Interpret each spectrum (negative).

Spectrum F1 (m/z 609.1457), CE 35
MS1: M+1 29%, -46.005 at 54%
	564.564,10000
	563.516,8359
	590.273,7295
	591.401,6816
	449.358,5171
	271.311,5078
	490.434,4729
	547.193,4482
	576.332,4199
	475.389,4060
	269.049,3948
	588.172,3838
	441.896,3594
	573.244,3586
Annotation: Best ion formula, uncertain: C27H29O16-. Much of the strong signal is not assigned to this ion. RT 3431 s.

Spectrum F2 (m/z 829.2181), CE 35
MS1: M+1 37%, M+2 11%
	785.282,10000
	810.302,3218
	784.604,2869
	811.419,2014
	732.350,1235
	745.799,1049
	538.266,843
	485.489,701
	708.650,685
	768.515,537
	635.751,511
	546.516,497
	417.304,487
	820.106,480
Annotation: Best ion formula, uncertain: C39H41O20-. This scan alone may not settle the call. Much of the strong signal is not assigned to this ion. RT 3319 s.

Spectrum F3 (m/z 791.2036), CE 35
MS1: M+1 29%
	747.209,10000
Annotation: Best ion formula, uncertain: C36H39O20-. This scan alone may not settle the call. RT 3139 s.

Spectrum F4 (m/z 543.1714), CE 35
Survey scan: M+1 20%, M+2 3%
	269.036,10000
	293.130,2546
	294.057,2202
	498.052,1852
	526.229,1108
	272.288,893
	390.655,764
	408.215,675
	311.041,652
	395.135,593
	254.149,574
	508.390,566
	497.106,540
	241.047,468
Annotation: Best ion formula, uncertain: C24H31O14-. This scan alone may not settle the call. Much of the strong signal is not assigned to this ion. RT 3103 s.

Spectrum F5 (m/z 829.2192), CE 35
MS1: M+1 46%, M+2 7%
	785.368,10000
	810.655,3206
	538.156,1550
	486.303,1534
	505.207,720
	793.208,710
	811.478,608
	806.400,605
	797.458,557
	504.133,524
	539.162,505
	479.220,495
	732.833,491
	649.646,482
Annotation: Best ion formula, uncertain: C39H41O20-. Much of the strong signal is not assigned to this ion. RT 3387 s.

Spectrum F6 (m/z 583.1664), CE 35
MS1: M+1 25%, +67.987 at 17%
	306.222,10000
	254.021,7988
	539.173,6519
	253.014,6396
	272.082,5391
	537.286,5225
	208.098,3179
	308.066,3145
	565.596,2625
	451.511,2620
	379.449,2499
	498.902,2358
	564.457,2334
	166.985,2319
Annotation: Best ion formula, uncertain: C26H31O15-. This scan alone may not settle the call. Much of the strong signal is not assigned to this ion. RT 3217 s.

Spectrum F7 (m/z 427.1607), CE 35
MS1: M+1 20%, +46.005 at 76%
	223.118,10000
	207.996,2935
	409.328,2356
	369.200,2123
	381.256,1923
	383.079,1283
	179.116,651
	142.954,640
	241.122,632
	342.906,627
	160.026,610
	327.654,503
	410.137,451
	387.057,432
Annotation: Best ion formula, uncertain: C20H27O10-. Much of the strong signal is not assigned to this ion. RT 3164 s.

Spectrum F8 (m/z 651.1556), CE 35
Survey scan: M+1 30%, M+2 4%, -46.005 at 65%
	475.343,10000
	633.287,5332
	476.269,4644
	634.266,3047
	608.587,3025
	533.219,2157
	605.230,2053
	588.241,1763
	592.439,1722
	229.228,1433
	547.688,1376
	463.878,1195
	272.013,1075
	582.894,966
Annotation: Best ion formula, uncertain: C29H31O17-. This ion alone may not settle the call. Much of the strong signal is not assigned to this ion. RT 3106 s.

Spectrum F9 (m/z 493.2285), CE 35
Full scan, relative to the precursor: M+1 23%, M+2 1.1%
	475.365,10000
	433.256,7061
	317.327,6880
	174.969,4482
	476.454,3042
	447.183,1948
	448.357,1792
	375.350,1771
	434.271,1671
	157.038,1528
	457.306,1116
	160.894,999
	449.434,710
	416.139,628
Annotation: Best ion formula, uncertain: C22H37O12-. This ion alone may not settle the call. Much of the strong signal is not assigned to this ion. RT 3096 s.

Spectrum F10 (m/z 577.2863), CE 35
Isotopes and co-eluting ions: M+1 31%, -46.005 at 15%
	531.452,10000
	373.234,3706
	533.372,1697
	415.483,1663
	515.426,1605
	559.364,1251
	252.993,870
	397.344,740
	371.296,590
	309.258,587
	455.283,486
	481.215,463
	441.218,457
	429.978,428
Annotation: Best ion formula, uncertain: C27H45O13-. This scan alone may not settle the call. Much of the strong signal is not assigned to this ion. RT 3312 s.

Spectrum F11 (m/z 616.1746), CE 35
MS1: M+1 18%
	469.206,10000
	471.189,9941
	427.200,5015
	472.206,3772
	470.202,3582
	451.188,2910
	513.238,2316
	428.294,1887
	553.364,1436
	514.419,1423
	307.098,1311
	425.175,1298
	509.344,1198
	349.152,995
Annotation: Best ion formula, uncertain: C30H31O14-. The selected precursor is its M+1 isotope peak. RT 3360 s.

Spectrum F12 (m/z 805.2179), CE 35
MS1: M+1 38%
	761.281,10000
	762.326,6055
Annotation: Best ion formula, uncertain: C37H41O20-. This scan alone may not settle the call. Much of the strong signal is not assigned to this ion. RT 3240 s.

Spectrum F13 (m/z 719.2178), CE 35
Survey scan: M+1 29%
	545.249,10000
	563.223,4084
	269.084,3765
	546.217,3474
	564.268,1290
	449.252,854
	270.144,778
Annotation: Best ion formula, uncertain: C34H39O17-. This scan alone may not settle the call. RT 3121 s.

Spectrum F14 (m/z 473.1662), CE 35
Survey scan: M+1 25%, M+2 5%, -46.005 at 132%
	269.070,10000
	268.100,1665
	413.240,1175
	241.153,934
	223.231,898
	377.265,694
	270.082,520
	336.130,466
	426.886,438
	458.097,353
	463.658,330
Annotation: Best ion formula, uncertain: C21H29O12-. This ion alone may not settle the call. RT 3165 s.

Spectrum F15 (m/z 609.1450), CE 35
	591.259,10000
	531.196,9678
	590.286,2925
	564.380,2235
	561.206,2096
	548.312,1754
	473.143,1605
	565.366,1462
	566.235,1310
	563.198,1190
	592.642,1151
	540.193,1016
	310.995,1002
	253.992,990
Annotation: Best ion formula, uncertain: C27H29O16-. Much of the strong signal is not assigned to this ion. The spectrum may be mixed. RT 3320 s.

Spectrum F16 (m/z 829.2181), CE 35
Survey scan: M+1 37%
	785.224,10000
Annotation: Best ion formula, uncertain: C39H41O20-. This scan alone may not settle the call. RT 3354 s.

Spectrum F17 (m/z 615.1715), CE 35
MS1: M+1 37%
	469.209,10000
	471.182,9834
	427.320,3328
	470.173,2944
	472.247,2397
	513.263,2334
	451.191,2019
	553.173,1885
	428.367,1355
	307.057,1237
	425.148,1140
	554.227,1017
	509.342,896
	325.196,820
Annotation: Composition C30H31O14-; not identified further. This scan alone may not settle the call. Much of the strong signal is not assigned to this ion. RT 3363 s.

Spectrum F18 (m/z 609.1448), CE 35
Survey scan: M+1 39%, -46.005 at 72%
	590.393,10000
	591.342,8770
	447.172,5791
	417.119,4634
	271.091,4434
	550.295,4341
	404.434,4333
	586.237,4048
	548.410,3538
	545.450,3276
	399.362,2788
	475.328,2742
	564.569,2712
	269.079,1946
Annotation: Best ion formula, uncertain: C27H29O16-. Much of the strong signal is not assigned to this ion. RT 3180 s.

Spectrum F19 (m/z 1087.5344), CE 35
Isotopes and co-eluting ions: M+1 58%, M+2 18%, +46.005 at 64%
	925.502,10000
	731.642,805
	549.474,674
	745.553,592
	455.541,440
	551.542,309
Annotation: Best ion formula, uncertain: C53H83O23-. This ion alone may not settle the call. Confidence 0.72. RT 3369 s.
Assigned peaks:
- 925.502: C44H77O20- (C9H6O3 lost)

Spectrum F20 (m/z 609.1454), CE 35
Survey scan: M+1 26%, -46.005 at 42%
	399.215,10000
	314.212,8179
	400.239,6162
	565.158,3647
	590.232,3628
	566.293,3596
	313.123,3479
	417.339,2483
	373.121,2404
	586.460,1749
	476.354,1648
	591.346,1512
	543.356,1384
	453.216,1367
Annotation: Composition C27H29O16-; not identified further. Much of the strong signal is not assigned to this ion. RT 3140 s.

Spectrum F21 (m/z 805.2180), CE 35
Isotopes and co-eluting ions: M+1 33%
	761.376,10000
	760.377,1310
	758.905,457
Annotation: Best ion formula, uncertain: C37H41O20-. This scan alone may not settle the call. Much of the strong signal is not assigned to this ion. RT 3267 s.

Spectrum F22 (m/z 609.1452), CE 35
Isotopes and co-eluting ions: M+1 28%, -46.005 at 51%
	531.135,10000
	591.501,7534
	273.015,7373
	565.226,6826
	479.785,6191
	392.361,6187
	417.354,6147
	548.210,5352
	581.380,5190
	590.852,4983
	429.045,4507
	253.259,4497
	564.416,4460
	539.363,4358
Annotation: Best ion formula, uncertain: C27H29O16-. Much of the strong signal is not assigned to this ion. RT 3287 s.

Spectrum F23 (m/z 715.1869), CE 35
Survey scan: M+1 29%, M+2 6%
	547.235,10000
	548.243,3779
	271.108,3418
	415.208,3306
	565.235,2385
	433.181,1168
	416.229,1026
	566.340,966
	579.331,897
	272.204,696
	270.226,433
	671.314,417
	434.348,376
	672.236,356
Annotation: Best ion formula, uncertain: C34H35O17-. This scan alone may not settle the call. Confidence 0.72. RT 3158 s.
Assigned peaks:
- 433.181: C30H25O3-

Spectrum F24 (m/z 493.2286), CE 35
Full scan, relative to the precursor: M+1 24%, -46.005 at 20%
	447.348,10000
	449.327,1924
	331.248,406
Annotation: Best ion formula, uncertain: C22H37O12-. This scan alone may not settle the call. Much of the strong signal is not assigned to this ion. RT 3172 s.

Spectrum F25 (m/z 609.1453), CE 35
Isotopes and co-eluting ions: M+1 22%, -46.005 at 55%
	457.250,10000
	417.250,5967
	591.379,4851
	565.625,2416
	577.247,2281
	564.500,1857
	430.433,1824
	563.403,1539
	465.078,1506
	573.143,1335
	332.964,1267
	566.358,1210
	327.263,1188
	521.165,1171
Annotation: Best ion formula, uncertain: C27H29O16-. Much of the strong signal is not assigned to this ion. RT 3375 s.

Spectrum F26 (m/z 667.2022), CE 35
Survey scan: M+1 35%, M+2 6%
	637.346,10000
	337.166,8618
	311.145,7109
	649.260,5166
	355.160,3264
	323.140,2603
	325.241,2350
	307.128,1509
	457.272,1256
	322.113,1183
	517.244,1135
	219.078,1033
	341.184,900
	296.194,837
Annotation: Best ion formula, uncertain: C34H35O14-. This scan alone may not settle the call. Much of the strong signal is not assigned to this ion. RT 3265 s.

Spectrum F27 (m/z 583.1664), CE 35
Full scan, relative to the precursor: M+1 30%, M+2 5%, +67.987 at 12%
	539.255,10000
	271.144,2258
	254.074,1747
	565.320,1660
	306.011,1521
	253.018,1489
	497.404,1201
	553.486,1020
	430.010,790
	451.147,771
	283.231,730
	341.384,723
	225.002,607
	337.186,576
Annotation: Best ion formula, uncertain: C26H31O15-. This scan alone may not settle the call. Much of the strong signal is not assigned to this ion. RT 3183 s.

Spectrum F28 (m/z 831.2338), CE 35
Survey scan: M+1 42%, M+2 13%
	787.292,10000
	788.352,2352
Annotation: Best ion formula, uncertain: C39H43O20-. This scan alone may not settle the call. Much of the strong signal is not assigned to this ion. RT 3419 s.

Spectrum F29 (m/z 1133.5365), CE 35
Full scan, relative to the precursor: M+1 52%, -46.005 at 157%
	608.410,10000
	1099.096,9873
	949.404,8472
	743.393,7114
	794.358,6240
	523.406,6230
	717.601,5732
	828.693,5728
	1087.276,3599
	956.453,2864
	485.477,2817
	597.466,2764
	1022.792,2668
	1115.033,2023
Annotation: Best ion formula, uncertain: C54H85O25-. This scan alone may not settle the call. Much of the strong signal is not assigned to this ion. RT 3370 s.

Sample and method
Listed for the study as a whole: Petroselinum crispum, blank sample
Acquired on: LTQ-FT (Thermo Fisher Scientific)
Sample: organism: Petroselinum crispum; tissue: root; cultivar: Paramount; treatment: cultivation shelf grown
Title: LC-MS analysis of parsley
